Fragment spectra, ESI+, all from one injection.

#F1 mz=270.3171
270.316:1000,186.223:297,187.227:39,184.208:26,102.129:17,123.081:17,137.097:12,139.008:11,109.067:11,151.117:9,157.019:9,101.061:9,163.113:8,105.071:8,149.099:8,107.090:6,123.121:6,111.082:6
Composition C18H40N+; not identified further. A better scan would help confirm this. RT 403 s.
Peak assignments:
  270.316 precursor
  186.223 C12H28N+
  184.208 C12H26N+
  102.129 C6H16N+

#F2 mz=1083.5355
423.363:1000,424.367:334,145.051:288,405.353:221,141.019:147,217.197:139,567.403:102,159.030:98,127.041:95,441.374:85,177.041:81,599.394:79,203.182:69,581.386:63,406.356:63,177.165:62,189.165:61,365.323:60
Formula: undetermined. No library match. RT 365 s.

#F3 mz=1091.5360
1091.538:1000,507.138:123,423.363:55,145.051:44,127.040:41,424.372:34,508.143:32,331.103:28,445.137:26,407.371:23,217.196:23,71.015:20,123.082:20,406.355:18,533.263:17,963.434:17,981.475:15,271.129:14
Small ions: 71.015 C3H3O2+. Formula: undetermined. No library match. RT 367 s.

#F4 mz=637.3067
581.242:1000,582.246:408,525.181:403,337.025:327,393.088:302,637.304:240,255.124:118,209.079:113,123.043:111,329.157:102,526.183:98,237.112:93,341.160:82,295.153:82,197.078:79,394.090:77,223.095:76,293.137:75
Tentative composition C33H51O8P2+. RT 522 s.

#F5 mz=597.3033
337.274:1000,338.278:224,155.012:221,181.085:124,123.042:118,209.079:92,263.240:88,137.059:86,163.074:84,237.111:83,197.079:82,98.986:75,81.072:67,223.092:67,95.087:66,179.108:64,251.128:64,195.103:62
A weak lead: LPI 18:2, C27H49O12P, [M+H]+. RT 396 s.
Peak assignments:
  337.274 C21H37O3+
  263.240 C18H31O+
  251.128 C14H19O4+
  179.108 C11H15O2+
  155.012 C3H8O5P+
  98.986 H4O4P+
  95.087 C7H11+
  81.072 C6H9+

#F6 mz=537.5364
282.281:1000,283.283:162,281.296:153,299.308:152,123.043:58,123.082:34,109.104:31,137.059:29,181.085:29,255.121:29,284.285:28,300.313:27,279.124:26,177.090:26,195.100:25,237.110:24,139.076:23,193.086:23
Tentatively N-[2-(hexadecanoylamino)ethyl]hexadecanamide, CCCCCCCCCCCCCCCC(=O)NCCNC(=O)CCCCCCCCCCCCCCC or a related isomer (C34H68N2O2, [M+H]+). RT 574 s.
Chance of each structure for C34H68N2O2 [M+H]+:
  N-[2-(hexadecanoylamino)ethyl]hexadecanamide, CCCCCCCCCCCCCCCC(=O)NCCNC(=O)CCCCCCCCCCCCCCC, p=0.69
  something else, p=0.31
Peak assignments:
  299.308 C18H39N2O+
  282.281 C18H36NO+
  281.296 C18H37N2+

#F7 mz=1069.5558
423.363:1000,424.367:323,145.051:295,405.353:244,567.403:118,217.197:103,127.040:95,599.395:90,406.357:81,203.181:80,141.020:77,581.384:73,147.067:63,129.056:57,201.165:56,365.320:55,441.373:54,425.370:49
[M+H]+ of C54H84O21; probably Soyasaponin bg, CC1=C(O)C(=O)CC(OC2CC(C)(C)CC3C4=CCC5C6(C)CCC(OC7OC(C(=O)O)C(O)C(O)C7OC7OC(CO)C(O)C(O)C7OC7OC(C)C(O)C(O)C7O)C(C)(CO)C6CCC5(C)C4(C)CCC23C)O1 or a near isomer. RT 367 s.
Chance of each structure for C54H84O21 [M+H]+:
  Soyasaponin bg, CC1=C(O)C(=O)CC(OC2CC(C)(C)CC3C4=CCC5C6(C)CCC(OC7OC(C(=O)O)C(O)C(O)C7OC7OC(CO)C(O)C(O)C7OC7OC(C)C(O)C(O)C7O)C(C)(CO)C6CCC5(C)C4(C)CCC23C)O1, p=0.72
  something else, p=0.28
Peak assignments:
  599.395 C36H55O7+
  441.373 C30H49O2+
  423.363 C30H47O+
  405.353 C30H45+
  365.320 C27H41+
  217.197 C16H25+
  203.181 C15H23+
  201.165 C15H21+
  147.067 C6H11O4+
  145.051 C6H9O4+
  141.020 C6H5O4+
  129.056 C6H9O3+
  127.040 C6H7O3+

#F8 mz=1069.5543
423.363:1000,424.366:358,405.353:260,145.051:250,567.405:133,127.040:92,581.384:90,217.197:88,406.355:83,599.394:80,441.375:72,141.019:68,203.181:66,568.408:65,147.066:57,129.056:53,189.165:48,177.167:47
[M+H]+ of C54H84O21; probably Soyasaponin bg, CC1=C(O)C(=O)CC(OC2CC(C)(C)CC3C4=CCC5C6(C)CCC(OC7OC(C(=O)O)C(O)C(O)C7OC7OC(CO)C(O)C(O)C7OC7OC(C)C(O)C(O)C7O)C(C)(CO)C6CCC5(C)C4(C)CCC23C)O1 or a near isomer. RT 364 s.
Chance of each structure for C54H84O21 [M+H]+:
  Soyasaponin bg, CC1=C(O)C(=O)CC(OC2CC(C)(C)CC3C4=CCC5C6(C)CCC(OC7OC(C(=O)O)C(O)C(O)C7OC7OC(CO)C(O)C(O)C7OC7OC(C)C(O)C(O)C7O)C(C)(CO)C6CCC5(C)C4(C)CCC23C)O1, p=0.72
  something else, p=0.28
Peak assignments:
  599.394 C36H55O7+
  441.375 C30H49O2+
  423.363 C30H47O+
  405.353 C30H45+
  217.197 C16H25+
  203.181 C15H23+
  189.165 C14H21+
  177.167 C13H21+
  147.066 C6H11O4+
  145.051 C6H9O4+
  141.019 C6H5O4+
  129.056 C6H9O3+
  127.040 C6H7O3+

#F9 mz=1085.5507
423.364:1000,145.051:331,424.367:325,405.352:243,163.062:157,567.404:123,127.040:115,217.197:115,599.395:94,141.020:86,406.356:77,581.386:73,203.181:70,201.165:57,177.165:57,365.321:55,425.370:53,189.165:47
[M+H]+ of C54H84O22; probably CC1=C(O)C(=O)CC(OC2CC(C)(C)CC3C4=CCC5C6(C)CCC(OC7OC(C(=O)O)C(O)C(O)C7OC7OC(CO)C(O)C(O)C7OC7OC(CO)C(O)C(O)C7O)C(C)(CO)C6CCC5(C)C4(C)CCC23C)O1 or a near isomer. RT 362 s.
Chance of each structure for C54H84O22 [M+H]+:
  CC1=C(O)C(=O)CC(OC2CC(C)(C)CC3C4=CCC5C6(C)CCC(OC7OC(C(=O)O)C(O)C(O)C7OC7OC(CO)C(O)C(O)C7OC7OC(CO)C(O)C(O)C7O)C(C)(CO)C6CCC5(C)C4(C)CCC23C)O1, p=0.70
  CC1=C(O)C(=O)CC(OC23CCC(C)(C)CC2C2=CCC4C5(C)CCC(OC6OC(C(=O)O)C(O)C(O)C6OC6OC(CO)C(O)C(O)C6OC6OC(CO)C(O)C(O)C6O)C(C)(CO)C5CCC4(C)C2(C)CC3C)O1, p=0.07
  something else, p=0.23
Peak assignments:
  599.395 C36H55O7+
  423.364 C30H47O+
  405.352 C30H45+
  365.321 C27H41+
  217.197 C16H25+
  203.181 C15H23+
  201.165 C15H21+
  189.165 C14H21+
  177.165 C13H21+
  163.062 C6H11O5+
  145.051 C6H9O4+
  141.020 C6H5O4+
  127.040 C6H7O3+

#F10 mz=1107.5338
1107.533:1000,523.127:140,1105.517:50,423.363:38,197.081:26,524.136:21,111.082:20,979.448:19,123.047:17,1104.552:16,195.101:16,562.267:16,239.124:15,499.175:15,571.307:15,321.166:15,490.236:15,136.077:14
Tentative composition C54H84NaO22+. RT 362 s.

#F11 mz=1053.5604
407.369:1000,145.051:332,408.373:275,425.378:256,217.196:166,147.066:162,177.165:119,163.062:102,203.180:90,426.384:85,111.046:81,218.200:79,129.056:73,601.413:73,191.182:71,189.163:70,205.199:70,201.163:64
Tentatively CC1OC(OC2C(OC3C(OC4CCC5(C)C(CCC6(C)C5CC=C5C7CC(C)(C)CC(O)C7(C)CCC56C)C4(C)C)OC(C(=O)O)C(O)C3O)OC(CO)C(O)C2OC2OC(CO)C(O)C(O)C2O)C(O)C(O)C1O or a related isomer (C54H88O22, [M+H-2H2O]+). RT 375 s.
Chance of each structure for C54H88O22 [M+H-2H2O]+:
  CC1OC(OC2C(OC3C(OC4CCC5(C)C(CCC6(C)C5CC=C5C7CC(C)(C)CC(O)C7(C)CCC56C)C4(C)C)OC(C(=O)O)C(O)C3O)OC(CO)C(O)C2OC2OC(CO)C(O)C(O)C2O)C(O)C(O)C1O, p=0.08
  CC1OC(OC2C(OC3C(OC4CCC5(C)C(CCC6(C)C5CC=C5C7CC(C)(C)CC(OC8OC(CO)C(O)C(O)C8O)C7(C)CCC56C)C4(C)C)OC(C(=O)O)C(O)C3O)OC(CO)C(O)C2O)C(O)C(O)C1O, p=0.05
  something else, p=0.87
Peak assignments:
  601.413 C36H57O7+
  425.378 C30H49O+
  407.369 C30H47+
  217.196 C16H25+
  205.199 C15H25+
  203.180 C15H23+
  191.182 C14H23+
  177.165 C13H21+
  163.062 C6H11O5+
  147.066 C6H11O4+
  145.051 C6H9O4+
  129.056 C6H9O3+
  111.046 C6H7O2+

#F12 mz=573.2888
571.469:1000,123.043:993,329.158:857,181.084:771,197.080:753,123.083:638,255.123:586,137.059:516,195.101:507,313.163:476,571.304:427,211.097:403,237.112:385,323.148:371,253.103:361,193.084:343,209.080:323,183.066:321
Formula: undetermined. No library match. RT 587 s.

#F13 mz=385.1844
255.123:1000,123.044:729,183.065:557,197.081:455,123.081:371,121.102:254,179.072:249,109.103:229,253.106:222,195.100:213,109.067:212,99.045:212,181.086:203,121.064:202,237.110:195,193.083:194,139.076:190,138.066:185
Formula: undetermined. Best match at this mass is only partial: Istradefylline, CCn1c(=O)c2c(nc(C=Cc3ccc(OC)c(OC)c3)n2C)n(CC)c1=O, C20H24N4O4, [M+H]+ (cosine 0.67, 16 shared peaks). RT 581 s.

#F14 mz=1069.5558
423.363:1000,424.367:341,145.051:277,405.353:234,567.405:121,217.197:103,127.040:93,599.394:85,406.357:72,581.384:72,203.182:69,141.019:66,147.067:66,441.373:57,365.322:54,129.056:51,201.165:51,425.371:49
[M+H]+ of C54H84O21; probably Soyasaponin bg, CC1=C(O)C(=O)CC(OC2CC(C)(C)CC3C4=CCC5C6(C)CCC(OC7OC(C(=O)O)C(O)C(O)C7OC7OC(CO)C(O)C(O)C7OC7OC(C)C(O)C(O)C7O)C(C)(CO)C6CCC5(C)C4(C)CCC23C)O1 or a near isomer. RT 365 s.
Chance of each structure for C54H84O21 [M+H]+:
  Soyasaponin bg, CC1=C(O)C(=O)CC(OC2CC(C)(C)CC3C4=CCC5C6(C)CCC(OC7OC(C(=O)O)C(O)C(O)C7OC7OC(CO)C(O)C(O)C7OC7OC(C)C(O)C(O)C7O)C(C)(CO)C6CCC5(C)C4(C)CCC23C)O1, p=0.72
  something else, p=0.28
Peak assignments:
  441.373 C30H49O2+
  423.363 C30H47O+
  405.353 C30H45+
  365.322 C27H41+
  217.197 C16H25+
  203.182 C15H23+
  201.165 C15H21+
  147.067 C6H11O4+
  145.051 C6H9O4+
  141.019 C6H5O4+
  129.056 C6H9O3+
  127.040 C6H7O3+

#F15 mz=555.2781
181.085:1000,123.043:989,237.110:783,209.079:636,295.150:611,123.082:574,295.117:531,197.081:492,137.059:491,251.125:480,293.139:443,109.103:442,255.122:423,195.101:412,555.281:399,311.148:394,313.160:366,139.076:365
Small ions: 109.103 C8H13+. Formula: undetermined. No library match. RT 597 s.

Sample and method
Species: Vigna unguiculata
Acquired on: maXis
Strain: TUKARA
Extract: methanol
Title: legume consumption untargeted MS data
Repository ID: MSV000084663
